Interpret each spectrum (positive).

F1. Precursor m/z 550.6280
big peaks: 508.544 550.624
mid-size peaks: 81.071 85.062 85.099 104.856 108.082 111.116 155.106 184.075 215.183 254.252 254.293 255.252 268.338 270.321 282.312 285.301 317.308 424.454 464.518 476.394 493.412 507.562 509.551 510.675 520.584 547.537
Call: Ion formula probably C38H80N+. Much of the strong signal is not assigned to this ion. Eluted at 781 s.

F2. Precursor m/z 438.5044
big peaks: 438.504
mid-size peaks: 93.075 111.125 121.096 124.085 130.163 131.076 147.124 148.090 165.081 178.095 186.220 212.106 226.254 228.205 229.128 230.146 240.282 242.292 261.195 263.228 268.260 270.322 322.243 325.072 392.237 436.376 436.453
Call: Ion formula probably C30H64N+. This scan alone may not settle the call. Eluted at 758 s.

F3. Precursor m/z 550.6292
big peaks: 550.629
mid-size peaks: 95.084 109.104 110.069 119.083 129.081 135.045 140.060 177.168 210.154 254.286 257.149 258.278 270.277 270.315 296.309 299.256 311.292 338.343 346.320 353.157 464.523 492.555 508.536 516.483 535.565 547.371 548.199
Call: Main product ions: 270.315 C18H40N+, 254.286 C17H36N+. Ion formula probably C38H80N+. Eluted at 688 s.

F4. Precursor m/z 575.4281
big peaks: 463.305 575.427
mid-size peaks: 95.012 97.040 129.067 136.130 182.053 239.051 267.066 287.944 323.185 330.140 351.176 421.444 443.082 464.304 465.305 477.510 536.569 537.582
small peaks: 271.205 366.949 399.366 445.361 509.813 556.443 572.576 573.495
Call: Ion formula probably C33H60NaO6+. This scan alone may not settle the call. Eluted at 723 s.

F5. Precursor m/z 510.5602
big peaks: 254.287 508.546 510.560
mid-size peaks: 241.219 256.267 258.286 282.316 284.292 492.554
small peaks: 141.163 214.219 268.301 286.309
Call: Ion formula probably C34H72NO+. This scan alone may not settle the call. Eluted at 733 s.

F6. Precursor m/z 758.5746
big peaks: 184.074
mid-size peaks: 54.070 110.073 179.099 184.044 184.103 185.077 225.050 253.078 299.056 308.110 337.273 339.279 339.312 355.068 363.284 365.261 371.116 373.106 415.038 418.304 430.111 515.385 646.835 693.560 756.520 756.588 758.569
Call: Tentatively the lipid PC 34:2 (C42H80NO8P, [M+H]+). This scan alone may not settle the call. Confidence 0.65. Eluted at 743 s.

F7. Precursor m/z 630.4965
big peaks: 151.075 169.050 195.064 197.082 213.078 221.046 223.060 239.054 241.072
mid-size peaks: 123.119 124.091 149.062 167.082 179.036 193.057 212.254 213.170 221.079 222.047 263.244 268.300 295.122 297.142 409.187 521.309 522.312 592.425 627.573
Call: Ion formula probably C35H68NO8+. This scan alone may not settle the call. Eluted at 670 s.

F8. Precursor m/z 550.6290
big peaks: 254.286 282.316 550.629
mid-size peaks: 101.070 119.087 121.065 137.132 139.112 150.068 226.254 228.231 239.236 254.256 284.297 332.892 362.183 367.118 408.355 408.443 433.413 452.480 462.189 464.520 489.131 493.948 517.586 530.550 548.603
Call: Ion formula probably C38H80N+. Much of the strong signal is not assigned to this ion. Eluted at 708 s.

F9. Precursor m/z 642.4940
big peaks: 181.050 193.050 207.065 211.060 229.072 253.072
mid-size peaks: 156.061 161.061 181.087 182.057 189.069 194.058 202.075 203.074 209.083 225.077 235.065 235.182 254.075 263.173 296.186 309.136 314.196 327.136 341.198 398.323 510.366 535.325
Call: Ion formula probably C36H68NO8+. This scan alone may not settle the call. Confidence 0.72. Eluted at 678 s.

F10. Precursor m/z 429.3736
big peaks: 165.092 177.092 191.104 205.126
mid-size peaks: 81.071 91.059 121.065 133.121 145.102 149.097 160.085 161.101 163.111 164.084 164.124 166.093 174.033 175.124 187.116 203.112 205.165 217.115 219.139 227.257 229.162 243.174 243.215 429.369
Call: Composition C29H49O2+; not identified further. This scan alone may not settle the call. Eluted at 732 s.

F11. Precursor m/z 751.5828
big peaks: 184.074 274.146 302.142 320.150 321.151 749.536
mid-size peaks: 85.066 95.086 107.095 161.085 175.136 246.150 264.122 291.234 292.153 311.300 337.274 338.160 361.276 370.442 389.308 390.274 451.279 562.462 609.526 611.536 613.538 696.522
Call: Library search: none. Tentative formulas, best first: C43H79N2O8+ (score 0.22, explains 83%). By mass alone: 95.086 C7H11+. Eluted at 714 s.

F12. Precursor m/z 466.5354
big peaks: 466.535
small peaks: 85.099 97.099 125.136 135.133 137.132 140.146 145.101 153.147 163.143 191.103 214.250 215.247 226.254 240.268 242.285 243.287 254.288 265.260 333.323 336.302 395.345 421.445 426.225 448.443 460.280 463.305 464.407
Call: Ion formula probably C32H68N+. Eluted at 662 s.

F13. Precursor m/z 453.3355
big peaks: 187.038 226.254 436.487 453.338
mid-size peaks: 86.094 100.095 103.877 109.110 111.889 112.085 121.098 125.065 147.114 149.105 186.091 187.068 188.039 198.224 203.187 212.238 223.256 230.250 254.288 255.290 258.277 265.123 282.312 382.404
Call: Ion formula probably C30H45O3+. This scan alone may not settle the call. Much of the strong signal is not assigned to this ion. Eluted at 676 s.

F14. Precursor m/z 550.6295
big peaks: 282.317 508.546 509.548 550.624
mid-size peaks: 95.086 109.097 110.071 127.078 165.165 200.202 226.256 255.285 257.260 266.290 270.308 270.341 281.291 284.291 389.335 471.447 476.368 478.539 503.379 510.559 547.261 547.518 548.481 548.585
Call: Ion formula probably C38H80N+. Much of the strong signal is not assigned to this ion. Eluted at 779 s.

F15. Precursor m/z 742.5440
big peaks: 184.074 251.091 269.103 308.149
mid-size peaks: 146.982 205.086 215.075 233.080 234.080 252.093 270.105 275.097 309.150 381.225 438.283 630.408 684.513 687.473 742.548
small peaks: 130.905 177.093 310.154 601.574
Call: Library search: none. Tentative formulas, best first: C39H77NNaO10+ (score 0.09, explains 84%). Eluted at 695 s.

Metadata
Source given for the study: Pseudomonas aeruginosa group
MS platform: maXis
This injection: material: sputum (uncultured); health: cystic fibrosis
Dataset: WinCF pH Experiments
MassIVE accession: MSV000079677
